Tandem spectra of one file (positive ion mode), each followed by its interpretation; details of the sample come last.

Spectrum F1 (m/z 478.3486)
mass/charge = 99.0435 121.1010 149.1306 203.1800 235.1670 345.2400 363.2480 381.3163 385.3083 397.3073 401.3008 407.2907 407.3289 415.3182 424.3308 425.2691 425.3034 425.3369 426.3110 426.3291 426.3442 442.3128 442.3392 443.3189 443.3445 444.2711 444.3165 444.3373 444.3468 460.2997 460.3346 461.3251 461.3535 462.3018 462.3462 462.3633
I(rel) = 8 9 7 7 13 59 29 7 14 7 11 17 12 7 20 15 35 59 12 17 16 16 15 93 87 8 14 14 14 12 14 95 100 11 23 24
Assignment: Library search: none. No confident formula. Losses from the precursor: NH3 to 461.3251, H2O to 460.3346. Retention 306 s.

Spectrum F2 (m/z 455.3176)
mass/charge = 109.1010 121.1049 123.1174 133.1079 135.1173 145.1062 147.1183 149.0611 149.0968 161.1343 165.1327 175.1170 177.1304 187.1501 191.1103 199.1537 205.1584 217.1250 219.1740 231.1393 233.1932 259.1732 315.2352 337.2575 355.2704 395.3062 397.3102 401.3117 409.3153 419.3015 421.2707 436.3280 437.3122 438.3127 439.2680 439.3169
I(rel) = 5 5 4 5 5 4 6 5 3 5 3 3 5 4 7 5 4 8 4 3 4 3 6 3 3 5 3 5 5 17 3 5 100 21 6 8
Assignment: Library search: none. Formula candidates: C26H47O4S+, score 0.25. Retention 285 s.

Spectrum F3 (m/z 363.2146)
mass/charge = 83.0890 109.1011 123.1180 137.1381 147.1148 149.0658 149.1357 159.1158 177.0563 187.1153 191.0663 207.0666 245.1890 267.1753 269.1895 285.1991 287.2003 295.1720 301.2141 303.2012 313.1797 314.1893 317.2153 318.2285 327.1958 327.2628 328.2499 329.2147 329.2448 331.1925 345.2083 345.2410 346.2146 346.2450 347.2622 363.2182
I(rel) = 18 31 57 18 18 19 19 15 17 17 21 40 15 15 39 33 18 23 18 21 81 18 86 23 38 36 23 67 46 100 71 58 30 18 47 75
assignment = - [C8H13+] [C9H15+] - [C11H15+] - - [C12H15+] [C10H9O3+] - - [C11H11O4+] [C17H25O+] [C19H23O+ (C2H8O4 lost)] [C19H25O+ (C2H6O4 lost)] - [C19H27O2+ (C2H4O3 lost)] [C20H23O2+ (CH8O3 lost)] [C20H29O2+ (CH2O3 lost)] - [C20H25O3+ (CH6O2 lost)] - - - [C21H27O3+ (2 H2O lost)] - - - - [C20H27O4+ (CH4O lost)] [C21H29O4+ (H2O lost)] - - - - [C21H31O5+ precursor]
Assignment: Best ion formula, uncertain: C21H31O5+. Estimated probability 0.57. Retention 283 s.
Chance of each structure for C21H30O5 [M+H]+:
ludongnin G, COC1OCC2(C)CCCC3(COC(=O)C45CC(CCC43)C(C)C5=O)C12 0.20
other 0.80

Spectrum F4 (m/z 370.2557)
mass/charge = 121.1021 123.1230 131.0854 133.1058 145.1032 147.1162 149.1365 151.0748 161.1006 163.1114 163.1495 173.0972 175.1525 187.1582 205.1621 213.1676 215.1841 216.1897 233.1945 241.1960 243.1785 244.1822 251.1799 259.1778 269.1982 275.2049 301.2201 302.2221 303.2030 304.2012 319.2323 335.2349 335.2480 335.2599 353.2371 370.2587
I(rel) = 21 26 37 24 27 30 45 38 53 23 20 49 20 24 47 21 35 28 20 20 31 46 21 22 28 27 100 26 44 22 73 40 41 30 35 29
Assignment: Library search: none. No confident formula. By mass alone: 163.1495 C12H19+. Retention 284 s.

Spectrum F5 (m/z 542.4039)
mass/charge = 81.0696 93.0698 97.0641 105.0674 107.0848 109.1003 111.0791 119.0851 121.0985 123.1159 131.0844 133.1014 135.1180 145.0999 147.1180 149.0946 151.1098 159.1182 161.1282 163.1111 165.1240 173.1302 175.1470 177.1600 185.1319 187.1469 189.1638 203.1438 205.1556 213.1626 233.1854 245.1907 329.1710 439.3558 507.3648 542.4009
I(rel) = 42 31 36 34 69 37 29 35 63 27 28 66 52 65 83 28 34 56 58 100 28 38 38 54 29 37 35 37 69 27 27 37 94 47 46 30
assignment = [C6H9+] [C7H9+] [C6H9O+] - [C8H11+] [C8H13+] [C7H11O+] [C9H11+] - [C9H15+] [C10H11+] - [C10H15+] [C11H13+] [C11H15+] [C10H13O+] [C10H15O+] [C12H15+] - [C11H15O+] - [C13H17+] [C13H19+] - [C14H17+] [C14H19+] - [C14H19O+] - [C16H21+] - [C17H25O+] - - [C30H51O6+ (H2O + NH3 lost)] [C30H56NO7+ precursor]
Assignment: Best ion formula, uncertain: C30H56NO7+. Another ion of the same compound would help confirm this. Estimated probability 0.66. Retention 340 s.

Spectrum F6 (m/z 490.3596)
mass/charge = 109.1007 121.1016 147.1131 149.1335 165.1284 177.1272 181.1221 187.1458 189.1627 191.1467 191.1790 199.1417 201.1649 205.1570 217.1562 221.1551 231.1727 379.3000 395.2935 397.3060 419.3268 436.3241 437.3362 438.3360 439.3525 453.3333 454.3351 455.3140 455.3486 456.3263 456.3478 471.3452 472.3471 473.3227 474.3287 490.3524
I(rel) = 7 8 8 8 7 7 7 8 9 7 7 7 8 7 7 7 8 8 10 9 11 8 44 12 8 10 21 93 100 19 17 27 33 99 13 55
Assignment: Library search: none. Formula candidates: C28H48N3O4+, score 0.14. Losses from the precursor: H2O to 472.3471, 2 H2O to 454.3351. Retention 311 s.

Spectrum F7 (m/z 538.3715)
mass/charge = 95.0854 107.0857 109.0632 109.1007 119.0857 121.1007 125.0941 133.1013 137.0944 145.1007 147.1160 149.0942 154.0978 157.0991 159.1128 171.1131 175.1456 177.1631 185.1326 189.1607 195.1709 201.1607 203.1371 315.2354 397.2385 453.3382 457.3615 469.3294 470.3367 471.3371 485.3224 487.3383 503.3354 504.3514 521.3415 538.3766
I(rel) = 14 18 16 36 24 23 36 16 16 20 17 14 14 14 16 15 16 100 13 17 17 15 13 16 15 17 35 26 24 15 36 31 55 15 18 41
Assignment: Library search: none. Formula candidates: C28H53NNaO7+, score 0.10. Losses from the precursor: NH3 to 521.3415, H2O + NH3 to 503.3354. Retention 333 s.

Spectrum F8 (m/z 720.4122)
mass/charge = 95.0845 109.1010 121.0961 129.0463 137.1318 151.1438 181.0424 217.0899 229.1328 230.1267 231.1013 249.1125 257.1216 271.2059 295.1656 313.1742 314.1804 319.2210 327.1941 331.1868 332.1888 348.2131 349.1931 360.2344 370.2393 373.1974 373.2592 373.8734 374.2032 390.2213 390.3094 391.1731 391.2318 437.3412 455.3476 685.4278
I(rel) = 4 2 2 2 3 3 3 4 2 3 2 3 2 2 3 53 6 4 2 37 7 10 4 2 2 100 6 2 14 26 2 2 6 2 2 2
assignment = - - - - - - - - - - - - - - - - - - - [C20H27O4+] - - - - - - [C20H37O6+] - - [C29H28N+] - - [C19H35O8+] - - -
Assignment: Best ion formula, uncertain: C42H58NO9+. Estimated probability 0.53. Retention 352 s.

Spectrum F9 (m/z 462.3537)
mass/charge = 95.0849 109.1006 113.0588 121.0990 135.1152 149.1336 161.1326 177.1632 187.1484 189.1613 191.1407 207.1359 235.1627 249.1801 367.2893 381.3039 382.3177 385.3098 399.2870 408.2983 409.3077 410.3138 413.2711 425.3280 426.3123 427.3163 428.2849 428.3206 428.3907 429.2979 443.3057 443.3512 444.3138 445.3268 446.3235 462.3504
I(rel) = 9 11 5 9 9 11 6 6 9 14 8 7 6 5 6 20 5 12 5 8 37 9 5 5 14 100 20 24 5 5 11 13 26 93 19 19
assignment = [C7H11+] [C8H13+] [C6H9O2+] - [C10H15+] - - - [C14H19+] - [C13H19O+] [C13H19O2+] - - - - - [C26H41O2+ (C2H7NO2 lost)] [C26H39O3+ (C2H9NO lost)] - [C28H41O2+ (2 H2O + NH3 lost)] - - - - [C28H43O3+ (H2O + NH3 lost)] - - - - - - - [C28H45O4+ (NH3 lost)] [C27H44NO4+ (CH4 lost)] -
Assignment: Best ion formula, uncertain: C28H48NO4+. Estimated probability 0.63. Retention 342 s.

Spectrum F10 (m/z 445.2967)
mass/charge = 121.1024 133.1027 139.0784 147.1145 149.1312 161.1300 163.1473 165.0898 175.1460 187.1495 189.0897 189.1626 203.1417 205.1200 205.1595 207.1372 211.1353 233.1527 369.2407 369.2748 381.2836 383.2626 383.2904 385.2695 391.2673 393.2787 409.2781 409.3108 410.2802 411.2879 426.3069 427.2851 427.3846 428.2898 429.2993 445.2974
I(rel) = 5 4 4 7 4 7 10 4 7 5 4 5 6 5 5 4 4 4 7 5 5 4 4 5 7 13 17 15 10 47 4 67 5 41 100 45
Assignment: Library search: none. No confident formula. Losses from the precursor: H2O to 427.2851, 2 H2O to 409.2781. Retention 293 s.

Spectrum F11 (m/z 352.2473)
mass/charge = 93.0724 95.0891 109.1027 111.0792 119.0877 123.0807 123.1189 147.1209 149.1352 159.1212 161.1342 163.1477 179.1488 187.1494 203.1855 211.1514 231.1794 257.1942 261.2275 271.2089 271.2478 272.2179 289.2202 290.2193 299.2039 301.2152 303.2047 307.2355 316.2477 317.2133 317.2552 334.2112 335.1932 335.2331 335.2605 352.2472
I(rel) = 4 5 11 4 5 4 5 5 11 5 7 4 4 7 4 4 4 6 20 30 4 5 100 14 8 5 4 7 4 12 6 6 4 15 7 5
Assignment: Ion formula C20H34NO4+; adduct and structure open. Some main peaks are unassigned, so the spectrum may be mixed. Retention 286 s.

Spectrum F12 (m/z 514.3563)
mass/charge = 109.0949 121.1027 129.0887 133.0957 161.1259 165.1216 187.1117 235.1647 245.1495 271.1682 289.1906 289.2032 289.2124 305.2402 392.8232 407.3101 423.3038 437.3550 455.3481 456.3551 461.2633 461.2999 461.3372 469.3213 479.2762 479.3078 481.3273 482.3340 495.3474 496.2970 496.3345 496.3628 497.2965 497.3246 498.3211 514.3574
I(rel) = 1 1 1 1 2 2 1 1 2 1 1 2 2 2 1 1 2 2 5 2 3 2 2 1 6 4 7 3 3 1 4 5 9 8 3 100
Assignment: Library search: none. No confident formula. By mass alone: 165.1216 C6H17N2O3+. Retention 334 s.

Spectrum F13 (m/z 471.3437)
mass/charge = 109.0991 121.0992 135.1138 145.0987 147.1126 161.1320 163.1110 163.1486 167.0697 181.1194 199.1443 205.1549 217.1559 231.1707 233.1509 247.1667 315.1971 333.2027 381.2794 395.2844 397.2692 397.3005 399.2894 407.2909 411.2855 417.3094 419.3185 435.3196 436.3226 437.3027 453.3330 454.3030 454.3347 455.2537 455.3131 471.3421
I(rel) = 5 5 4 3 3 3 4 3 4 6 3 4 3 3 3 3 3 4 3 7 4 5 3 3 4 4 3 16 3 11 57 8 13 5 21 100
assignment = [C8H13+] - - - - - [C11H15O+] [C12H19+] [C9H11O3+] - - - [C15H21O+] - [C15H21O2+] [C16H23O2+] [C20H27O3+] [C20H29O4+] [C26H37O2+ (C4H10O2 lost)] - [C26H37O3+ (C4H10O lost)] - [C26H39O3+ (C4H8O lost)] [C28H39O2+ (C2H8O2 lost)] [C27H39O3+ (C3H8O lost)] [C30H41O+ (3 H2O lost)] [C26H43O4+ (C4H4 lost)] - - [C29H41O3+ (CH6O lost)] [C30H45O3+ (H2O lost)] - - - [C29H43O4+ (CH4 lost)] [C30H47O4+ precursor]
Assignment: Best ion formula, uncertain: C30H47O4+. Estimated probability 0.54. Retention 301 s.

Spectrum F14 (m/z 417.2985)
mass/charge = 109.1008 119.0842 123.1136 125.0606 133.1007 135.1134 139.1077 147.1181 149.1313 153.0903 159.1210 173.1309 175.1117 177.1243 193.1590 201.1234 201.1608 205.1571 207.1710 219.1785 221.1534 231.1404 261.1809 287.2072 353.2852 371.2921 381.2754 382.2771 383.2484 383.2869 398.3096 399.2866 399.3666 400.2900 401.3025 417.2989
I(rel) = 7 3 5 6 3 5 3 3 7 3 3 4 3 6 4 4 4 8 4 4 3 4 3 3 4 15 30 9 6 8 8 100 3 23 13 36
assignment = [C8H13+] - - [C7H9O2+] - - - - - - - - - - [C13H21O+] - - [C14H21O+] - - - - - - - [C25H39O2+ (CH2O2 lost)] [C26H37O2+ (2 H2O lost)] - - - - [C26H39O3+ (H2O lost)] - - - [C26H41O4+ precursor]
Assignment: Best ion formula, uncertain: C26H41O4+. Estimated probability 0.80. Retention 322 s.

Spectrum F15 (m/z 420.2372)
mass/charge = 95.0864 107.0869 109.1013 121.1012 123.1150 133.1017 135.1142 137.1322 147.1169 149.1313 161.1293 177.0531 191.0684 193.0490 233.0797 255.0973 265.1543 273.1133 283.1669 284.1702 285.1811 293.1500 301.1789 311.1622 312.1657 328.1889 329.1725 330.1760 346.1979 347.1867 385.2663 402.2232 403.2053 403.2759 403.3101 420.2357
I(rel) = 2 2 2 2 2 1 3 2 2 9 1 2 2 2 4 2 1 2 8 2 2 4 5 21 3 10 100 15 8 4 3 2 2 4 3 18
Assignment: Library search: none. Formula candidates: C21H35NNaO6+, score 0.11. Losses from the precursor: C3H9NO2 to 329.1725. Retention 338 s.

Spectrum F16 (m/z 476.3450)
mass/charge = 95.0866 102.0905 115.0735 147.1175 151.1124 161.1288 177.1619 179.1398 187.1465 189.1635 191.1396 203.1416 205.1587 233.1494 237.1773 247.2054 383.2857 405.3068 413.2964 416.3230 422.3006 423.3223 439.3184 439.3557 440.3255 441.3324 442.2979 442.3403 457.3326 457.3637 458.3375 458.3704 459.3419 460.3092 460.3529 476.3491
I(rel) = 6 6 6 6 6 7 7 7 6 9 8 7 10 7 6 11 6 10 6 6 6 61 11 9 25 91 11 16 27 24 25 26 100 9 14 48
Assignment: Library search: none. Formula candidates: C27H46N3O4+, score 0.15. Losses from the precursor: H2O to 458.3375, 2 H2O to 440.3255. By mass alone: 95.0866 C7H11+. Retention 312 s.

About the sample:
Organism: Euphorbia platyclada
MS platform: Maxis II q-TOF
Preparation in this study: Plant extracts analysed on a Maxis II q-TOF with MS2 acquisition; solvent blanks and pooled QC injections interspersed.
Dataset: Various plant parts
